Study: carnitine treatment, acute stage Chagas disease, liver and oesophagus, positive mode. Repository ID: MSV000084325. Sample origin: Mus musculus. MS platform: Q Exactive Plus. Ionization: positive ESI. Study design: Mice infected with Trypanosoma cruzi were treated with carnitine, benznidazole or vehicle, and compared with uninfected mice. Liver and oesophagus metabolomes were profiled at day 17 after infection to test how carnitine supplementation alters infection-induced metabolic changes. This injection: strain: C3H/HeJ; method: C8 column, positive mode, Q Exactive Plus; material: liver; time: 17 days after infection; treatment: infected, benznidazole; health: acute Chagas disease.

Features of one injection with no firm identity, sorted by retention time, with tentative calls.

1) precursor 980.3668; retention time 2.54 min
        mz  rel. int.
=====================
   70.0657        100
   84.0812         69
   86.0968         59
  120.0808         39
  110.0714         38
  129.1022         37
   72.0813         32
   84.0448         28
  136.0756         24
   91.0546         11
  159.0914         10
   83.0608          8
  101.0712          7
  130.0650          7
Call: Small ions: 159.0914 C10H11N2+, 130.0650 C9H8N+, 120.0808 C8H10N+, 110.0714 C5H8N3+, 101.0712 C4H9N2O+, 91.0546 C7H7+, 86.0968 C5H12N+, 84.0812 C5H10N+, 84.0448 C4H6NO+, 83.0608 C4H7N2+, 72.0813 C4H10N+, 70.0657 C4H8N+.

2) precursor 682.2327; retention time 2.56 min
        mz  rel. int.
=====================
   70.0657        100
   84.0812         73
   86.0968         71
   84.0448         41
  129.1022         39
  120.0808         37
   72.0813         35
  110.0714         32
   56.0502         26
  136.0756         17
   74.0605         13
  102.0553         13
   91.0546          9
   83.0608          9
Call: Small ions: 120.0808 C8H10N+, 110.0714 C5H8N3+, 102.0553 C4H8NO2+, 91.0546 C7H7+, 86.0968 C5H12N+, 84.0812 C5H10N+, 84.0448 C4H6NO+, 83.0608 C4H7N2+, 74.0605 C3H8NO+, 72.0813 C4H10N+, 70.0657 C4H8N+, 56.0502 C3H6N+.

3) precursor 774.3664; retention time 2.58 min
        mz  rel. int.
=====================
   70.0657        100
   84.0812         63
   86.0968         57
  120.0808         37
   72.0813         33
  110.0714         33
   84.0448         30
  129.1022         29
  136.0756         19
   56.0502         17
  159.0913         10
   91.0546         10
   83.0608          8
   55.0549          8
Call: Small ions: 159.0913 C10H11N2+, 120.0808 C8H10N+, 110.0714 C5H8N3+, 91.0546 C7H7+, 86.0968 C5H12N+, 84.0812 C5H10N+, 84.0448 C4H6NO+, 83.0608 C4H7N2+, 72.0813 C4H10N+, 70.0657 C4H8N+, 56.0502 C3H6N+, 55.0549 C4H7+.

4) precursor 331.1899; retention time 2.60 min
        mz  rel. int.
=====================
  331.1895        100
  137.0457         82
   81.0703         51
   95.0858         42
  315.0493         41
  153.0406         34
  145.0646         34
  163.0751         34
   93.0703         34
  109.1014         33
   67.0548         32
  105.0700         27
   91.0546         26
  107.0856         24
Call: Ion formula C20H27O4+; adduct and structure open. (p = 0.97).
Annotated peaks: 67.0548 C5H7+ | 81.0703 C6H9+ | 91.0546 C7H7+ | 93.0703 C7H9+ | 95.0858 C7H11+ | 105.0700 C8H9+ | 107.0856 C8H11+ | 109.1014 C8H13+ | 145.0646 C10H9O+ loss of C10H18O3 | 163.0751 C10H11O2+ loss of C10H16O2 | 331.1895 precursor

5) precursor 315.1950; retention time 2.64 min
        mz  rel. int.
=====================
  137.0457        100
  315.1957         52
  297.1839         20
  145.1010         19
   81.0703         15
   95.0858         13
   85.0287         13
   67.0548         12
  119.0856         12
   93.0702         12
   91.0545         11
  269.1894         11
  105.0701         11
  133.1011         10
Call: Ion formula C20H27O3+; adduct and structure open. (p = 0.99).
Annotated peaks: 67.0548 C5H7+ | 81.0703 C6H9+ | 85.0287 C4H5O2+ | 91.0545 C7H7+ | 93.0702 C7H9+ | 95.0858 C7H11+ | 105.0701 C8H9+ | 119.0856 C9H11+ loss of C11H16O3 | 133.1011 C10H13+ loss of C10H14O3 | 145.1010 C11H13+ loss of C9H14O3 | 269.1894 C19H25O+ loss of CH2O2 | 297.1839 C20H25O2+ loss of H2O | 315.1957 precursor
Structure candidates for C20H28O4 [M+H-H2O]+, most likely first: CC(C)(O)c1ccc2c(c1)C(O)CC1C(C)(C(=O)O)CCCC21C (10%) | other (90%)

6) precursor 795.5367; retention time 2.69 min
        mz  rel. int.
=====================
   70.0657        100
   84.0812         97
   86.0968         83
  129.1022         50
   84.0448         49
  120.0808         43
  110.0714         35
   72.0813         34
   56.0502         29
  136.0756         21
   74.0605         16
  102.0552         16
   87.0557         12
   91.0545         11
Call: Small ions: 120.0808 C8H10N+, 110.0714 C5H8N3+, 102.0552 C4H8NO2+, 91.0545 C7H7+, 87.0557 C3H7N2O+, 86.0968 C5H12N+, 84.0812 C5H10N+, 84.0448 C4H6NO+, 74.0605 C3H8NO+, 72.0813 C4H10N+, 70.0657 C4H8N+, 56.0502 C3H6N+.

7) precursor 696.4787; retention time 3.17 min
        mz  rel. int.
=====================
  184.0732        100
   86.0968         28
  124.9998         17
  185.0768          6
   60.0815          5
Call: Tentatively the lipid PC 27:0;O2 (C35H70NO10P, [M+H]+). (p = 0.78).
Annotated peaks: 60.0815 C3H10N+ | 86.0968 C5H12N+ | 124.9998 C2H6O4P+ | 184.0732 C5H15NO4P+

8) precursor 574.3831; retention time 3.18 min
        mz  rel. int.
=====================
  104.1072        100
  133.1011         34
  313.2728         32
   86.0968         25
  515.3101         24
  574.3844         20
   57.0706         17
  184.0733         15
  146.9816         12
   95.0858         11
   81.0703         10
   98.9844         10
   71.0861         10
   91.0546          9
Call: Probably LPC 20:0, C28H58NO7P, as [M+Na]+. (p = 0.84).
Annotated peaks: 57.0706 C4H9+ | 71.0861 C5H11+ | 81.0703 C6H9+ | 86.0968 C5H12N+ | 91.0546 C7H7+ | 95.0858 C7H11+ | 104.1072 C5H14NO+ | 133.1011 C10H13+ | 146.9816 C2H5NaO4P+ | 313.2728 C19H37O3+ | 515.3101 C25H49NaO7P+ loss of C3H9N | 574.3844 precursor

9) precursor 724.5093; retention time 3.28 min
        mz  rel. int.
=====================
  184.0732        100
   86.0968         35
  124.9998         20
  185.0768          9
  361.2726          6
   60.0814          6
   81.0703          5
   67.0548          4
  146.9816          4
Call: Small ions: 86.0968 C5H12N+, 60.0814 C3H10N+.

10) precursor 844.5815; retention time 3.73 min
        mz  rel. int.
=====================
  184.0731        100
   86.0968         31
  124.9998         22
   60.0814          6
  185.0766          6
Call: Best ion formula, uncertain: C49H83NO8P+. (p = 0.83).
Annotated peaks: 60.0814 C3H10N+ | 86.0968 C5H12N+ | 124.9998 C2H6O4P+ | 184.0731 C5H15NO4P+

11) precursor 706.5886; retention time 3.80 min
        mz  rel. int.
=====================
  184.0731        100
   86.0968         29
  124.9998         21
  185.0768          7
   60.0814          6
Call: Small ions: 86.0968 C5H12N+, 60.0814 C3H10N+.

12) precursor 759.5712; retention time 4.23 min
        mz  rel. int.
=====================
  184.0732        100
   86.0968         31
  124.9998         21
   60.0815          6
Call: Probably PC 34:2, C42H80NO8P, as [M+H]+. What was isolated is the M+1 isotope of that ion. (p = 0.90)

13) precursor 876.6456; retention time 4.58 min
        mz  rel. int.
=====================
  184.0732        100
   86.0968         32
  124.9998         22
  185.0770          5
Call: Best ion formula, uncertain: C51H91NO8P+. (p = 0.88).
Annotated peaks: 86.0968 C5H12N+ | 124.9998 C2H6O4P+ | 184.0732 C5H15NO4P+

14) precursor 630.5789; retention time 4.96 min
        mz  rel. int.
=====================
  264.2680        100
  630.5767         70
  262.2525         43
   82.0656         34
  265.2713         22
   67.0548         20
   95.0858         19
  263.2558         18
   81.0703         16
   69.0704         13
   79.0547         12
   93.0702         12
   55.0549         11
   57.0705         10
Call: Small ions: 95.0858 C7H11+, 93.0702 C7H9+, 82.0656 C5H8N+, 81.0703 C6H9+, 79.0547 C6H7+, 69.0704 C5H9+, 67.0548 C5H7+, 57.0705 C4H9+, 55.0549 C4H7+. Ranked ion formulas (unconfirmed): C41H76NO3+ (89% of fragment height).

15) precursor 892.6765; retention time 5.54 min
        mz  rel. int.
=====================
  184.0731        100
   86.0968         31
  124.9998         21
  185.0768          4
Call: Best ion formula, uncertain: C50H96NNaO8P+. (p = 0.66).
Annotated peaks: 86.0968 C5H12N+

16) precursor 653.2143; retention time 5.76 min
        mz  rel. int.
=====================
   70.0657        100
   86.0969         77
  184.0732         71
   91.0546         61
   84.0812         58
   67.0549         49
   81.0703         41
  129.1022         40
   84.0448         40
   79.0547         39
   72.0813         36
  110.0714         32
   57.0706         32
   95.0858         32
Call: Small ions: 110.0714 C5H8N3+, 95.0858 C7H11+, 91.0546 C7H7+, 86.0969 C5H12N+, 84.0812 C5H10N+, 84.0448 C4H6NO+, 81.0703 C6H9+, 79.0547 C6H7+, 72.0813 C4H10N+, 70.0657 C4H8N+, 67.0549 C5H7+, 57.0706 C4H9+. Ranked ion formulas (unconfirmed): C24H37N4O17+ (96% of fragment height).

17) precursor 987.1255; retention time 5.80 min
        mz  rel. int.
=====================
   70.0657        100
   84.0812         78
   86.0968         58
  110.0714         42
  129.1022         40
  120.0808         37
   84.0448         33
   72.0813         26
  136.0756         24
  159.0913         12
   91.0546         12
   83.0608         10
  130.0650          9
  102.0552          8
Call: Small ions: 159.0913 C10H11N2+, 130.0650 C9H8N+, 120.0808 C8H10N+, 110.0714 C5H8N3+, 102.0552 C4H8NO2+, 91.0546 C7H7+, 86.0968 C5H12N+, 84.0812 C5H10N+, 84.0448 C4H6NO+, 83.0608 C4H7N2+, 72.0813 C4H10N+, 70.0657 C4H8N+.

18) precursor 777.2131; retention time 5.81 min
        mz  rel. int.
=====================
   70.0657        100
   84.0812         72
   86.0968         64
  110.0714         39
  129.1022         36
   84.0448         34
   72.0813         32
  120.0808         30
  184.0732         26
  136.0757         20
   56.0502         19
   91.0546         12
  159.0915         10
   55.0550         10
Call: Small ions: 159.0915 C10H11N2+, 120.0808 C8H10N+, 110.0714 C5H8N3+, 91.0546 C7H7+, 86.0968 C5H12N+, 84.0812 C5H10N+, 84.0448 C4H6NO+, 72.0813 C4H10N+, 70.0657 C4H8N+, 56.0502 C3H6N+, 55.0550 C4H7+.

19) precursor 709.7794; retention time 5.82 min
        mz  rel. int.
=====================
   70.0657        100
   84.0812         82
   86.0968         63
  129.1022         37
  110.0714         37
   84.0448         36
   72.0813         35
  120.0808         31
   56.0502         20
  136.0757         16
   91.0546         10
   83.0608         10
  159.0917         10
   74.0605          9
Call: Small ions: 159.0917 C10H11N2+, 120.0808 C8H10N+, 110.0714 C5H8N3+, 91.0546 C7H7+, 86.0968 C5H12N+, 84.0812 C5H10N+, 84.0448 C4H6NO+, 83.0608 C4H7N2+, 74.0605 C3H8NO+, 72.0813 C4H10N+, 70.0657 C4H8N+, 56.0502 C3H6N+.

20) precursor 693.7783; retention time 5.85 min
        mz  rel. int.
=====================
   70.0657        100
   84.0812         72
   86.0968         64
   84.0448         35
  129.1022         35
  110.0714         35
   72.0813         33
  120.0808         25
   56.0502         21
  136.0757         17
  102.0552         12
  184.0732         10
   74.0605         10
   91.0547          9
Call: Small ions: 120.0808 C8H10N+, 110.0714 C5H8N3+, 102.0552 C4H8NO2+, 91.0547 C7H7+, 86.0968 C5H12N+, 84.0812 C5H10N+, 84.0448 C4H6NO+, 74.0605 C3H8NO+, 72.0813 C4H10N+, 70.0657 C4H8N+, 56.0502 C3H6N+.

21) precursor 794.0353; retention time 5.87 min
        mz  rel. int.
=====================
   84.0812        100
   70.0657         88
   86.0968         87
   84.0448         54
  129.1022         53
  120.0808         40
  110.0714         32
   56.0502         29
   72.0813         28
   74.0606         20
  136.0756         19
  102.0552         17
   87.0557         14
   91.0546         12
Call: Small ions: 120.0808 C8H10N+, 110.0714 C5H8N3+, 102.0552 C4H8NO2+, 91.0546 C7H7+, 87.0557 C3H7N2O+, 86.0968 C5H12N+, 84.0812 C5H10N+, 84.0448 C4H6NO+, 74.0606 C3H8NO+, 72.0813 C4H10N+, 70.0657 C4H8N+, 56.0502 C3H6N+.

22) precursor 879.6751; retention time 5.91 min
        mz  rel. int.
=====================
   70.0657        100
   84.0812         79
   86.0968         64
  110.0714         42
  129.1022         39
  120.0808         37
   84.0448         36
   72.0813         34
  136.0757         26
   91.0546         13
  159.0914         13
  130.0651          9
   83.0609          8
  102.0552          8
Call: Small ions: 159.0914 C10H11N2+, 130.0651 C9H8N+, 120.0808 C8H10N+, 110.0714 C5H8N3+, 102.0552 C4H8NO2+, 91.0546 C7H7+, 86.0968 C5H12N+, 84.0812 C5H10N+, 84.0448 C4H6NO+, 83.0609 C4H7N2+, 72.0813 C4H10N+, 70.0657 C4H8N+.

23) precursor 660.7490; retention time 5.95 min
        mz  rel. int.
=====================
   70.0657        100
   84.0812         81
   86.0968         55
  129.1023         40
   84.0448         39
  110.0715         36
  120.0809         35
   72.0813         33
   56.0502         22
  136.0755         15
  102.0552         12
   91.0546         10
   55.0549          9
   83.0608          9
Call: Small ions: 120.0809 C8H10N+, 110.0715 C5H8N3+, 102.0552 C4H8NO2+, 91.0546 C7H7+, 86.0968 C5H12N+, 84.0812 C5H10N+, 84.0448 C4H6NO+, 83.0608 C4H7N2+, 72.0813 C4H10N+, 70.0657 C4H8N+, 56.0502 C3H6N+, 55.0549 C4H7+.

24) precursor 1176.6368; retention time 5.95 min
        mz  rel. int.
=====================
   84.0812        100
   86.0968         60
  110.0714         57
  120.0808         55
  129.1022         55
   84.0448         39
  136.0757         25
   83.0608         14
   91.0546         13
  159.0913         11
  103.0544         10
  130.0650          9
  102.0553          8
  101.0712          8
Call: Small ions: 159.0913 C10H11N2+, 130.0650 C9H8N+, 120.0808 C8H10N+, 110.0714 C5H8N3+, 103.0544 C8H7+, 102.0553 C4H8NO2+, 101.0712 C4H9N2O+, 91.0546 C7H7+, 86.0968 C5H12N+, 84.0812 C5H10N+, 84.0448 C4H6NO+, 83.0608 C4H7N2+.

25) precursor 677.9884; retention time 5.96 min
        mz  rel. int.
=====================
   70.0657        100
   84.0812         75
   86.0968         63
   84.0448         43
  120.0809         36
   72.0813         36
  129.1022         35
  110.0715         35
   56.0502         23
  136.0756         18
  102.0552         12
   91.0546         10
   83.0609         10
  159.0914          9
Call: Small ions: 159.0914 C10H11N2+, 120.0809 C8H10N+, 110.0715 C5H8N3+, 102.0552 C4H8NO2+, 91.0546 C7H7+, 86.0968 C5H12N+, 84.0812 C5H10N+, 84.0448 C4H6NO+, 83.0609 C4H7N2+, 72.0813 C4H10N+, 70.0657 C4H8N+, 56.0502 C3H6N+.

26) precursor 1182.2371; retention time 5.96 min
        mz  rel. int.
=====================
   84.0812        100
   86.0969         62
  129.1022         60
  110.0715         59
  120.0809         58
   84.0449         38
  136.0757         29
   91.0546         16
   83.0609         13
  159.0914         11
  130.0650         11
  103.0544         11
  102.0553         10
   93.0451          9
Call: Small ions: 159.0914 C10H11N2+, 130.0650 C9H8N+, 120.0809 C8H10N+, 110.0715 C5H8N3+, 103.0544 C8H7+, 102.0553 C4H8NO2+, 93.0451 C5H5N2+, 91.0546 C7H7+, 86.0969 C5H12N+, 84.0812 C5H10N+, 84.0449 C4H6NO+, 83.0609 C4H7N2+.

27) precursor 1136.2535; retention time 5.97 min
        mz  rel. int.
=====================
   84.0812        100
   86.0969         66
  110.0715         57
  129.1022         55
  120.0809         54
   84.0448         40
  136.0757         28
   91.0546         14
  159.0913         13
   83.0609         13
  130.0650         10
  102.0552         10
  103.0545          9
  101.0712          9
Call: Small ions: 159.0913 C10H11N2+, 130.0650 C9H8N+, 120.0809 C8H10N+, 110.0715 C5H8N3+, 103.0545 C8H7+, 102.0552 C4H8NO2+, 101.0712 C4H9N2O+, 91.0546 C7H7+, 86.0969 C5H12N+, 84.0812 C5H10N+, 84.0448 C4H6NO+, 83.0609 C4H7N2+.

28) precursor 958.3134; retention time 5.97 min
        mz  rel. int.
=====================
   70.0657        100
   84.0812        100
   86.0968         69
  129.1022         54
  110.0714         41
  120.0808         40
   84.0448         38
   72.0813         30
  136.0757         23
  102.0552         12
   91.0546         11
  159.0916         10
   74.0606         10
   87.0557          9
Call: Small ions: 159.0916 C10H11N2+, 120.0808 C8H10N+, 110.0714 C5H8N3+, 102.0552 C4H8NO2+, 91.0546 C7H7+, 87.0557 C3H7N2O+, 86.0968 C5H12N+, 84.0812 C5H10N+, 84.0448 C4H6NO+, 74.0606 C3H8NO+, 72.0813 C4H10N+, 70.0657 C4H8N+.

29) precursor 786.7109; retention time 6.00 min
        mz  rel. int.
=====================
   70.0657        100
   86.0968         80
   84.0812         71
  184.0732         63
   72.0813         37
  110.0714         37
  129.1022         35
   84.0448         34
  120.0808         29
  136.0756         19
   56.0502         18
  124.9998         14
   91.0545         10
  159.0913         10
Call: Small ions: 159.0913 C10H11N2+, 120.0808 C8H10N+, 110.0714 C5H8N3+, 91.0545 C7H7+, 86.0968 C5H12N+, 84.0812 C5H10N+, 84.0448 C4H6NO+, 72.0813 C4H10N+, 70.0657 C4H8N+, 56.0502 C3H6N+.
